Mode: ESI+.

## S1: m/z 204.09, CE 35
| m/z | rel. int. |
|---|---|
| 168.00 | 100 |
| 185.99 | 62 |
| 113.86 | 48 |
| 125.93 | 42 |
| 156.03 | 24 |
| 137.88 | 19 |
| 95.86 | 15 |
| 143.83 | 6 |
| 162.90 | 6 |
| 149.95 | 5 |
Ion formula probably C8H14NO5+. This spectrum alone may not be enough to confirm it. Elutes at 1176 s.

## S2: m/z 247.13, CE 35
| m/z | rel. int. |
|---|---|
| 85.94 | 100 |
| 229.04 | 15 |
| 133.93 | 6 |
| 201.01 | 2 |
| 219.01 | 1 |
Ion formula probably C10H19N2O5+. This spectrum alone may not be enough to confirm it. Elutes at 1185 s.

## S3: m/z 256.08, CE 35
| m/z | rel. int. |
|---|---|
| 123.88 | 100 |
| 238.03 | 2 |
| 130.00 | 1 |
Ion formula probably C11H14NO6+. This spectrum alone may not be enough to confirm it. Elutes at 1189 s.

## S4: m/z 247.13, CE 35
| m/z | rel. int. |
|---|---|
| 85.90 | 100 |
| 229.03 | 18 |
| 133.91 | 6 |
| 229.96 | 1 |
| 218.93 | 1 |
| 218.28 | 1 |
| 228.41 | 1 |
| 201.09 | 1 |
Ion formula probably C10H19N2O5+. This spectrum alone may not be enough to confirm it. Elutes at 1189 s.

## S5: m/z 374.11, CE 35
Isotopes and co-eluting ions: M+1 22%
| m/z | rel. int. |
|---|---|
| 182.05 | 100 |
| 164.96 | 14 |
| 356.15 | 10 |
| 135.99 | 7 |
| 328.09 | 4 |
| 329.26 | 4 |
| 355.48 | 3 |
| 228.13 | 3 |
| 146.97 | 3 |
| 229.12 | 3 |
Ion formula probably C15H20NO10+. This spectrum alone may not be enough to confirm it. Elutes at 1196 s.

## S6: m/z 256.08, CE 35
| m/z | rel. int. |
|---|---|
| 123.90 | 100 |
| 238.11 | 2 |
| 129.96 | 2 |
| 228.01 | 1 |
Ion formula probably C11H14NO6+. This spectrum alone may not be enough to confirm it. Elutes at 1197 s.

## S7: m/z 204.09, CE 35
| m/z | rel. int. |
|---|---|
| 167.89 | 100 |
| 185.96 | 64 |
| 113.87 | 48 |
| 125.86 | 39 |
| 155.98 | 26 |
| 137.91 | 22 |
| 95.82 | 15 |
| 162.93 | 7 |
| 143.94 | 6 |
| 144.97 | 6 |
Ion formula probably C8H14NO5+. This spectrum alone may not be enough to confirm it. Elutes at 1201 s.

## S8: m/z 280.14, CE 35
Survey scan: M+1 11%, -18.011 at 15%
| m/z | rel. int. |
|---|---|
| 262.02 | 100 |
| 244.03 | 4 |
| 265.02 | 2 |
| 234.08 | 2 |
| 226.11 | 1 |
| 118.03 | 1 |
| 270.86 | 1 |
Ion formula probably C11H22NO7+. This spectrum alone may not be enough to confirm it. Elutes at 1215 s.

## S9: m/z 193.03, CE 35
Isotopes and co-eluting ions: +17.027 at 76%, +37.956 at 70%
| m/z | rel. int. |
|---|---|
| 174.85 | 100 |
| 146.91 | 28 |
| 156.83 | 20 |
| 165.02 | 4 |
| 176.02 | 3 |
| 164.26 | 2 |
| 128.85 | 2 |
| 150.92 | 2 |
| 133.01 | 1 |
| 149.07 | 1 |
Ion formula probably C6H9O7+. This spectrum alone may not be enough to confirm it. Elutes at 1258 s.

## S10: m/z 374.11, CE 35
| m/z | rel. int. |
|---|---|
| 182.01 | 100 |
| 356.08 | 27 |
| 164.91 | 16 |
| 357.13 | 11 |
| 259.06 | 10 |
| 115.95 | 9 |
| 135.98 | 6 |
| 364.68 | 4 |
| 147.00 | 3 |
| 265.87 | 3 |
[M+H]+ of C15H19NO10; a weak lead is DIMBOA + O-Hex, COc1ccc2c(c1)OC(OC1OC(CO)C(O)C(O)C1O)C(=O)N2O or something close to it. This spectrum alone may not be enough to confirm it. Confidence 0.56. Elutes at 1262 s.
Structure candidates for C15H19NO10 [M+H]+, most likely first: 56% DIMBOA + O-Hex, COc1ccc2c(c1)OC(OC1OC(CO)C(O)C(O)C1O)C(=O)N2O | 44% something else

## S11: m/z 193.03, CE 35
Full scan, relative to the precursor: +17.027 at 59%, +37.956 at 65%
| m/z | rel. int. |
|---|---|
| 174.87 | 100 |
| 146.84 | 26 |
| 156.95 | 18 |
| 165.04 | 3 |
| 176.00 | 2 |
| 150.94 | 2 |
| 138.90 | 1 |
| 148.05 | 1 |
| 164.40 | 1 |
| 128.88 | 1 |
Ion formula probably C6H9O7+. This spectrum alone may not be enough to confirm it. Elutes at 1263 s.

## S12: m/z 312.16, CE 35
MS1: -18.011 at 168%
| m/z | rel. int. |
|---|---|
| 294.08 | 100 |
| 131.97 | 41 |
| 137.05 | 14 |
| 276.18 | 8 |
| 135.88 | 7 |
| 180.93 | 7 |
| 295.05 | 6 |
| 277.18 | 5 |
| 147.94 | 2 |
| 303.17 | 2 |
Ion formula probably C12H26NO8+. This spectrum alone may not be enough to confirm it. Elutes at 1276 s.

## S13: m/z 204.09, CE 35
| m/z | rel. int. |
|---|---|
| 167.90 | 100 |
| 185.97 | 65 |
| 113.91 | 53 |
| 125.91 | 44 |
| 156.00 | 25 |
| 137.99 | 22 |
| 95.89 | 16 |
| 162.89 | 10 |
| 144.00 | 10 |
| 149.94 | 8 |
Ion formula probably C8H14NO5+. This spectrum alone may not be enough to confirm it. Elutes at 1280 s.

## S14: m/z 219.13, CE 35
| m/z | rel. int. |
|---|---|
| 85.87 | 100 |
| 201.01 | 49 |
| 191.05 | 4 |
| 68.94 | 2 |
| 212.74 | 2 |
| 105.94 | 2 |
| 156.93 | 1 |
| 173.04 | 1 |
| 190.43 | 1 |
Ion formula probably C9H19N2O4+. This spectrum alone may not be enough to confirm it. Elutes at 1284 s.

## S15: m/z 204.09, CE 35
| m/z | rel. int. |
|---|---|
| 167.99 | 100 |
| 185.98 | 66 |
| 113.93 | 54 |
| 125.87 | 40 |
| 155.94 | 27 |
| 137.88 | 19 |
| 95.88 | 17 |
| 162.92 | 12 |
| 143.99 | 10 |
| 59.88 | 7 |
Ion formula probably C8H14NO5+. This spectrum alone may not be enough to confirm it. Elutes at 1285 s.

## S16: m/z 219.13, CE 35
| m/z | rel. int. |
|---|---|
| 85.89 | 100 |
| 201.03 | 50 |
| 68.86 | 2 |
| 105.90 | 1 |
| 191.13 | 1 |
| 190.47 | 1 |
Ion formula probably C9H19N2O4+. This spectrum alone may not be enough to confirm it. Elutes at 1288 s.

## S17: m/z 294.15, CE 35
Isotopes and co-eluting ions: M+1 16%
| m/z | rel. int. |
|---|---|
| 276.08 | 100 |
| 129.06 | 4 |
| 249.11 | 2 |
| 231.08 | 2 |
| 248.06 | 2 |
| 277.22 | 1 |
Ion formula probably C12H24NO7+. This spectrum alone may not be enough to confirm it. Elutes at 1302 s.

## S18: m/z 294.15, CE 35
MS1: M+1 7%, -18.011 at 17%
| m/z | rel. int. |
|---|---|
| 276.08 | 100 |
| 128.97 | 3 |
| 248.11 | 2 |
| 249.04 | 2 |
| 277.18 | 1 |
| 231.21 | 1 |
Ion formula probably C12H24NO7+. This spectrum alone may not be enough to confirm it. Elutes at 1306 s.

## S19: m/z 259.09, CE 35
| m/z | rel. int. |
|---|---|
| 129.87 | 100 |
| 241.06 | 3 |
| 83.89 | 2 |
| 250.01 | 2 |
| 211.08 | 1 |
Ion formula probably C10H15N2O6+. This spectrum alone may not be enough to confirm it. Elutes at 1307 s.

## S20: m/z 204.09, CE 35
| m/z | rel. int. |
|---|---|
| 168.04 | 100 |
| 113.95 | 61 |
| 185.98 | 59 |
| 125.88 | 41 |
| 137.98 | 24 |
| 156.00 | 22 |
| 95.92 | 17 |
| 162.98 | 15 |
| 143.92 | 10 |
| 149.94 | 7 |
Ion formula probably C8H14NO5+. This spectrum alone may not be enough to confirm it. Elutes at 1312 s.

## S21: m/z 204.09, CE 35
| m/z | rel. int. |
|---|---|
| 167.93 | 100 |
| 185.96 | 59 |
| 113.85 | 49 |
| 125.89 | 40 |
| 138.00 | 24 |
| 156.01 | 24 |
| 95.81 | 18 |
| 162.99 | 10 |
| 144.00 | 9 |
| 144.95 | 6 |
Ion formula probably C8H14NO5+. This spectrum alone may not be enough to confirm it. Elutes at 1317 s.

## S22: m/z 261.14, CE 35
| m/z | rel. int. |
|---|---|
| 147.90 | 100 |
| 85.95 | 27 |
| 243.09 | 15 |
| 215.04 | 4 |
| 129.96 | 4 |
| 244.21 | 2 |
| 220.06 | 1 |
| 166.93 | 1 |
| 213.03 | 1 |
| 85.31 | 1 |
Ion formula probably C11H21N2O5+. This spectrum alone may not be enough to confirm it. Elutes at 1333 s.

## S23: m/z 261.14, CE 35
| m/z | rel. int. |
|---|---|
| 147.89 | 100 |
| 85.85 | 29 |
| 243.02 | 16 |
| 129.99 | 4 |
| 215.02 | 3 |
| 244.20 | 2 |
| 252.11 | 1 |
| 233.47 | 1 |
Ion formula probably C11H21N2O5+. This spectrum alone may not be enough to confirm it. Elutes at 1341 s.

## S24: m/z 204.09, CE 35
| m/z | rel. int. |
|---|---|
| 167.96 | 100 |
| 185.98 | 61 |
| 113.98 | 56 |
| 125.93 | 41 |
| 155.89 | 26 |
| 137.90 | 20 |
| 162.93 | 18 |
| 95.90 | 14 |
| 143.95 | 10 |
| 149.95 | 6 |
Ion formula probably C8H14NO5+. This spectrum alone may not be enough to confirm it. Elutes at 1341 s.

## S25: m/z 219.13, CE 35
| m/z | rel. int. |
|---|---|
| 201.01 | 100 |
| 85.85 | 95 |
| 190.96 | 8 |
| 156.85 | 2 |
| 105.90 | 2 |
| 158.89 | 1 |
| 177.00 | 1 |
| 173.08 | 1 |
Ion formula probably C9H19N2O4+. This spectrum alone may not be enough to confirm it. Elutes at 1353 s.

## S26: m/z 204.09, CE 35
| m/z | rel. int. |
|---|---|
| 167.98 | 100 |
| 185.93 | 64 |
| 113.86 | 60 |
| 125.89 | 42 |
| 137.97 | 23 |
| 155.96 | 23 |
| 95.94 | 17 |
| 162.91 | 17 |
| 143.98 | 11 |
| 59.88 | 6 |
Ion formula probably C8H14NO5+. This spectrum alone may not be enough to confirm it. Elutes at 1354 s.

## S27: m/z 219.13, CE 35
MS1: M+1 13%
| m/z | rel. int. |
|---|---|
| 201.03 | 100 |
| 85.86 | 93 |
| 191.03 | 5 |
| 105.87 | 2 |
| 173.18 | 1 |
Ion formula probably C9H19N2O4+. This spectrum alone may not be enough to confirm it. Elutes at 1358 s.

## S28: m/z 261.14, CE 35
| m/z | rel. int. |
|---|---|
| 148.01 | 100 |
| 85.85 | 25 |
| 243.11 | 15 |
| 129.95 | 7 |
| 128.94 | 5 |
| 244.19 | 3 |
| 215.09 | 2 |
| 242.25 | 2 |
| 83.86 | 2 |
Ion formula probably C11H21N2O5+. This spectrum alone may not be enough to confirm it. Elutes at 1367 s.

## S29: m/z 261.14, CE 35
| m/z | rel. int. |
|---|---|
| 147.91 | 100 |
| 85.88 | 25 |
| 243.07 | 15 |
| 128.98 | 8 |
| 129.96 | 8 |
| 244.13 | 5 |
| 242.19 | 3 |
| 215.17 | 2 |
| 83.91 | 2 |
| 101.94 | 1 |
Ion formula probably C11H21N2O5+. This spectrum alone may not be enough to confirm it. Elutes at 1370 s.

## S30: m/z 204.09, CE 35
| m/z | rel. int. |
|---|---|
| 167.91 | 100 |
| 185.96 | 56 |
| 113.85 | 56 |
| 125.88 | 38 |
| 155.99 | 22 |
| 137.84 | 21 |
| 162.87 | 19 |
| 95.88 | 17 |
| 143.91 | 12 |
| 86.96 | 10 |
Ion formula probably C8H14NO5+. This spectrum alone may not be enough to confirm it. Elutes at 1376 s.

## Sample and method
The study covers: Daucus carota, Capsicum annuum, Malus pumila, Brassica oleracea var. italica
Acquired on: LTQ-FT (Thermo Fisher Scientific)
Sample: organism: Capsicum annuum; isolate: KDRI2022_SE62_KP009; tissue: fruit
Study: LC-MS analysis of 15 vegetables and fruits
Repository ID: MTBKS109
